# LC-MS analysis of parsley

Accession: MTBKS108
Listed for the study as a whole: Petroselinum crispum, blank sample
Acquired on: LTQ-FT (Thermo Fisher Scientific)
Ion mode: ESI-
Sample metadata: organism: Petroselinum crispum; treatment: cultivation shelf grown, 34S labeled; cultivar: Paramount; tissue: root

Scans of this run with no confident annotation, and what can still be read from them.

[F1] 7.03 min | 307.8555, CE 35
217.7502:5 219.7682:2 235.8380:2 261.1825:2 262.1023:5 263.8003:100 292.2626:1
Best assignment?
Tentative composition C7H4Br2NO3-. A better scan would help confirm this. Some main peaks are unassigned, so the spectrum may be mixed.

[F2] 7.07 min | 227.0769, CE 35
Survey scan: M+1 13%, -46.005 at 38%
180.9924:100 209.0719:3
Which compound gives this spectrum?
Tentative composition C7H15O8-. A better scan would help confirm this. Some main peaks are unassigned, so the spectrum may be mixed.

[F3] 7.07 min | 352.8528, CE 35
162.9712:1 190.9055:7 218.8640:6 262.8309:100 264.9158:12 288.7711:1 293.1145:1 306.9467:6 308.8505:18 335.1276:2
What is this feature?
Likely inorganic or metal-containing ion. Confidence 0.80.

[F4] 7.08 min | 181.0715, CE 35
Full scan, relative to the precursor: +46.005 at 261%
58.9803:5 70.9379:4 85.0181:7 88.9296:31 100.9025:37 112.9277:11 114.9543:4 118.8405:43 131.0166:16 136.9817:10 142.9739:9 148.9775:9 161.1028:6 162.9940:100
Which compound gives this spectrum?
Tentative composition C6H13O6-. A better scan would help confirm this. Some main peaks are unassigned, so the spectrum may be mixed.

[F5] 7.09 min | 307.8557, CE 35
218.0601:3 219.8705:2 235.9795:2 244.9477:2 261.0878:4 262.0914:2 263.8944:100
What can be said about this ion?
Likely inorganic or metal-containing ion. Confidence 0.65.

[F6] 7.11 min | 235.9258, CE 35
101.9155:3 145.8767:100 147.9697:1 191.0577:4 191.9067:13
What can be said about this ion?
Likely inorganic or metal-containing ion. Confidence 0.65.

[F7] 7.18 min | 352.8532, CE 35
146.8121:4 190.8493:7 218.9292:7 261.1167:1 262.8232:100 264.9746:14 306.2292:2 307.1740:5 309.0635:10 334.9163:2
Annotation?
Likely inorganic or metal-containing ion. Confidence 0.65.

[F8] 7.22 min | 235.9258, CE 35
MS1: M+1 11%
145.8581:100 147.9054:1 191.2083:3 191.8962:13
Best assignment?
Likely inorganic or metal-containing ion. Confidence 0.65.

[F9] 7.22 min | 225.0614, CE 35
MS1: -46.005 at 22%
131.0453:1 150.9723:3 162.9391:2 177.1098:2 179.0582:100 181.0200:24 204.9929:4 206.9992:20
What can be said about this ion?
Tentative composition C7H13O8-.

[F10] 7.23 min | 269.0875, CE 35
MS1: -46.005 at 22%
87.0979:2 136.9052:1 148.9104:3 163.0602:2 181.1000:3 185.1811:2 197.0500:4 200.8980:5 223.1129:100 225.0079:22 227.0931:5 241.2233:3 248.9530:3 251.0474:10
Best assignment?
Tentative composition C9H17O9-. Another ion of the same compound would help confirm this. Some main peaks are unassigned, so the spectrum may be mixed.

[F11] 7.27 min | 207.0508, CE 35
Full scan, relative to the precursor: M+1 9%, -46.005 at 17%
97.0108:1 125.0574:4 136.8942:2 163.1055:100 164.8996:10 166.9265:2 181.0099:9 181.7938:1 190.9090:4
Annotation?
Tentative composition C7H11O7-. A better scan would help confirm this. Some main peaks are unassigned, so the spectrum may be mixed.

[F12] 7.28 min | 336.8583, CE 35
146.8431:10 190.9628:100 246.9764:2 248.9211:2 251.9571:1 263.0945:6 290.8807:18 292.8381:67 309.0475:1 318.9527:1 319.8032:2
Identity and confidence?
Likely inorganic or metal-containing ion. Confidence 0.65.

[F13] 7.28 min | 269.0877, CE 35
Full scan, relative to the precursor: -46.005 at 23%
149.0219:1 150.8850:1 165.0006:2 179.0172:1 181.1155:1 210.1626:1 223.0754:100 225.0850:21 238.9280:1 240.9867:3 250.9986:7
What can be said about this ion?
Tentative composition C9H17O9-. Another ion of the same compound would help confirm this. Some main peaks are unassigned, so the spectrum may be mixed.

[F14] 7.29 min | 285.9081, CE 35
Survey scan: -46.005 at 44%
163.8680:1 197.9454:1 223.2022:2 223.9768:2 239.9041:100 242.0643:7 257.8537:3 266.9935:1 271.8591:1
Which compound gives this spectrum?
Likely inorganic or metal-containing ion. Confidence 0.65.

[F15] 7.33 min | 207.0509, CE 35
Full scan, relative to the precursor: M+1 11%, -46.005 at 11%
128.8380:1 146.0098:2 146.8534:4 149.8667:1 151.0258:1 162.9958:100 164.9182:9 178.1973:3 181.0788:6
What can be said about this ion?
Tentative composition C7H11O7-. Some main peaks are unassigned, so the spectrum may be mixed.

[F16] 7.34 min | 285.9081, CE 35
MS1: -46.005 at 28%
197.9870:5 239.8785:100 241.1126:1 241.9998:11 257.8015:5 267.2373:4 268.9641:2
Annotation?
Likely inorganic or metal-containing ion. Confidence 0.65.

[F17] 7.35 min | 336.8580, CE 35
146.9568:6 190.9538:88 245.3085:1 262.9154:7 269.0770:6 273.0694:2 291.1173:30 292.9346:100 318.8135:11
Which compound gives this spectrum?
Likely inorganic or metal-containing ion. Confidence 0.65.

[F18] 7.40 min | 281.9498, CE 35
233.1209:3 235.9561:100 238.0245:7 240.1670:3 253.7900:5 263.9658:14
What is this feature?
Likely inorganic or metal-containing ion. Confidence 0.65.

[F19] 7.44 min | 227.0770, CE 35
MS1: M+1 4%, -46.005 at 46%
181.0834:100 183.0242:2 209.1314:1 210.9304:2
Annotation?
Tentative composition C7H15O8-. Another ion of the same compound would help confirm this. Some main peaks are unassigned, so the spectrum may be mixed.

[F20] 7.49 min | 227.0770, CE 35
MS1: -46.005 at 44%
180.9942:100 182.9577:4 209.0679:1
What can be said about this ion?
Tentative composition C7H15O8-. Another ion of the same compound would help confirm this. Some main peaks are unassigned, so the spectrum may be mixed.

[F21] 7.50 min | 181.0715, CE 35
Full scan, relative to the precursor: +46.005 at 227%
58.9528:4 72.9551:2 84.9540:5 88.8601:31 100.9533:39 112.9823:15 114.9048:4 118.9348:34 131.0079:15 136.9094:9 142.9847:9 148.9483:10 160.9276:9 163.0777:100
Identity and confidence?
Tentative composition C6H13O6-. A better scan would help confirm this. Some main peaks are unassigned, so the spectrum may be mixed.

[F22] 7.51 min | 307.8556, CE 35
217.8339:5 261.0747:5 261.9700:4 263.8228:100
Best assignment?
Likely inorganic or metal-containing ion. Confidence 0.65.

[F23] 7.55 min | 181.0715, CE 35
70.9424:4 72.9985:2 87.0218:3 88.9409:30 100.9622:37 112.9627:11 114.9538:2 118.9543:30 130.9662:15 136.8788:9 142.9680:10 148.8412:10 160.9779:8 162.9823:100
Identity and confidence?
Tentative composition C6H13O6-. A better scan would help confirm this. Some main peaks are unassigned, so the spectrum may be mixed. The spectrum may be mixed.

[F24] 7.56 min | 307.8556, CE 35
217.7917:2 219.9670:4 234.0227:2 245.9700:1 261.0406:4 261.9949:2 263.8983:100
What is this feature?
Likely inorganic or metal-containing ion. Confidence 0.65.

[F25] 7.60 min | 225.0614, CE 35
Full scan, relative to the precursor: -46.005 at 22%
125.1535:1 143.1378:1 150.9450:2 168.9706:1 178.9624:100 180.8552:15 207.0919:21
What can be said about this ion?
Tentative composition C7H13O8-. A better scan would help confirm this. Some main peaks are unassigned, so the spectrum may be mixed.

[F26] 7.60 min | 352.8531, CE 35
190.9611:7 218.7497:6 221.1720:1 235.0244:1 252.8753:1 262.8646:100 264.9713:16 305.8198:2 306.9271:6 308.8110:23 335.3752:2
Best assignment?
Likely inorganic or metal-containing ion. Confidence 0.65.

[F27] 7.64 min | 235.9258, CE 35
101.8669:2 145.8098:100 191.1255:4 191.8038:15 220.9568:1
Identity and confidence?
Likely inorganic or metal-containing ion. Confidence 0.65.

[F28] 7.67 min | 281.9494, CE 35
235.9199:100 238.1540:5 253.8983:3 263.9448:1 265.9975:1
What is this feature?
Likely inorganic or metal-containing ion. Confidence 0.65.

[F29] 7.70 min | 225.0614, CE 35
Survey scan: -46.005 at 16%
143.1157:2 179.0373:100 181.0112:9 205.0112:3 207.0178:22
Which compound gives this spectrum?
Tentative composition C7H13O8-. A better scan would help confirm this. Some main peaks are unassigned, so the spectrum may be mixed.
